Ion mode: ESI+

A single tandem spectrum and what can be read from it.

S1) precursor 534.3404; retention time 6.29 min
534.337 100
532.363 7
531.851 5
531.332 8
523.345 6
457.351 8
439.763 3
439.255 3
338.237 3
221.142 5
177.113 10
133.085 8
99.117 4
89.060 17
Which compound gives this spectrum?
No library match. No confident formula. Fragments with one fitting formula: 99.117 C7H15+, 89.060 C4H9O2+.
